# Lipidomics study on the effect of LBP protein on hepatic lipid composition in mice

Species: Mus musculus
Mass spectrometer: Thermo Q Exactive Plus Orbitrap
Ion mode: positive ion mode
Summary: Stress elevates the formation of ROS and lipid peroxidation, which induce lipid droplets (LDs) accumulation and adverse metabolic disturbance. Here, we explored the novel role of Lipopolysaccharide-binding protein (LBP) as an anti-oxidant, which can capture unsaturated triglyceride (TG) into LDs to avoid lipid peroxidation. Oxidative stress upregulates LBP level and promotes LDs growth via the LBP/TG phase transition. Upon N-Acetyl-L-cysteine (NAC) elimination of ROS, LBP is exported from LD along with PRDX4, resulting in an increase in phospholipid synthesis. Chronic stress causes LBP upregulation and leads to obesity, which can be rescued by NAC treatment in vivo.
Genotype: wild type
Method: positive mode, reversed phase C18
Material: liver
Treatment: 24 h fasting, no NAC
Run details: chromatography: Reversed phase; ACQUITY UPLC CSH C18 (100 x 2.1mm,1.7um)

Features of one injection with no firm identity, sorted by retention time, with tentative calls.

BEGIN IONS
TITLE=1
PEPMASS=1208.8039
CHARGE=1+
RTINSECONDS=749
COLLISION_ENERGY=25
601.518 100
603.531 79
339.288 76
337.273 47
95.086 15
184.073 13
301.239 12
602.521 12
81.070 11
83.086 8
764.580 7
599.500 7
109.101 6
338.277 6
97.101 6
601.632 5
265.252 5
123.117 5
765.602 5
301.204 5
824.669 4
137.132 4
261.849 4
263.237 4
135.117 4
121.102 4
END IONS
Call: Tentative composition C63H120NO16P2+. Some main peaks are unassigned, so the spectrum may be mixed.

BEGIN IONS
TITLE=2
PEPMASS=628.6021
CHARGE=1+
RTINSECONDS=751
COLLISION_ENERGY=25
264.268 100
262.252 96 C18H32N+
282.278 15 C18H36NO+
280.263 15
610.591 11 C42H76NO+
252.268 9 C17H34N+
250.252 9 C17H32N+
95.086 4 C7H11+
81.070 4
341.304 3
END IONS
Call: The ion is C42H78NO2+.

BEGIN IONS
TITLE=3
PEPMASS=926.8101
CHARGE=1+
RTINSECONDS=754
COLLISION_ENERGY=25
293.211 100 C18H29O3+
629.464 65
599.501 54
95.086 39 C7H11+
81.070 31 C6H9+
93.070 26 C7H9+
109.101 25 C8H13+
337.272 25
627.534 23 C41H71O4+
301.222 21
121.101 21 C9H13+
135.117 21 C10H15+
83.086 17 C6H11+
605.545 17
601.520 16 C39H69O4+
263.237 16 C18H31O+
79.054 15 C6H7+
765.599 15
107.086 15 C8H11+
133.101 14 C10H13+
91.054 13 C7H7+
764.584 13
597.487 12 C39H65O4+
131.085 12 C10H11+
575.497 12
86.097 11
123.117 11 C9H15+
203.178 11
641.598 10
147.117 10 C11H15+
653.542 10
163.148 10 C12H19+
339.288 10
338.278 9
106.980 8
119.085 8 C9H11+
END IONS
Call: Ion C59H108NO6+, likely [M+NH4]+ of C59H104O6; structure open. Likely class: Glycerolipids.

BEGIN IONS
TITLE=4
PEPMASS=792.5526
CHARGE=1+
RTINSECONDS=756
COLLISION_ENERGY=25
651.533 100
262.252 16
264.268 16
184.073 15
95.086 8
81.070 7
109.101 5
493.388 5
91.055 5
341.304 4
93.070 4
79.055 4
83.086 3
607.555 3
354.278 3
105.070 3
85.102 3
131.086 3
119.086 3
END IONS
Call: The ion is C45H79NO8P+.

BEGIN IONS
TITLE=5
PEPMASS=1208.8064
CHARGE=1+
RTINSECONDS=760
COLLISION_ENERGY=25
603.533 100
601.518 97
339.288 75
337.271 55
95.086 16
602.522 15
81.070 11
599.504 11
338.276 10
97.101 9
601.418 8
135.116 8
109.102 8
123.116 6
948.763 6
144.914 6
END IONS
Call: Tentative composition C63H120NO16P2+. Some main peaks are unassigned, so the spectrum may be mixed.

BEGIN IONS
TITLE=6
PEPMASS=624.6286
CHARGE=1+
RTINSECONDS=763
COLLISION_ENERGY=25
624.627 100 C40H82NO3+ (precursor)
340.356 29 C22H46NO+
311.293 22
606.618 2 C40H80NO2+
358.369 1 C22H48NO2+
156.149 1
END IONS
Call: Ion C40H82NO3+, likely [M+H]+ of C40H81NO3; structure open.
Possible structures for C40H81NO3 [M+H]+ (probability): 2-[2-hydroxyethyl(octadecyl)amino]ethyl octadecanoate, CCCCCCCCCCCCCCCCCCN(CCO)CCOC(=O)CCCCCCCCCCCCCCCCC (30%); other (70%)

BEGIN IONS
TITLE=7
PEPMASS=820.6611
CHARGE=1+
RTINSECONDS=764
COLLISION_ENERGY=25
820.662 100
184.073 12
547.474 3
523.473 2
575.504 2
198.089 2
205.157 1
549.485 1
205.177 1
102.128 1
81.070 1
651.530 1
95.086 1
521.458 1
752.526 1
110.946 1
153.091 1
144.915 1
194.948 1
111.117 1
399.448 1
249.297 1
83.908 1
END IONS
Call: Fragments with one fitting formula: 102.128 C6H16N+, 95.086 C7H11+, 81.070 C6H9+.

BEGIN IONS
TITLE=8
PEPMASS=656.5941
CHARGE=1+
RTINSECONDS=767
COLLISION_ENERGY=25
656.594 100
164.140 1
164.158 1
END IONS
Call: The ion is C41H79NNaO3+. This ion alone may not settle the call.
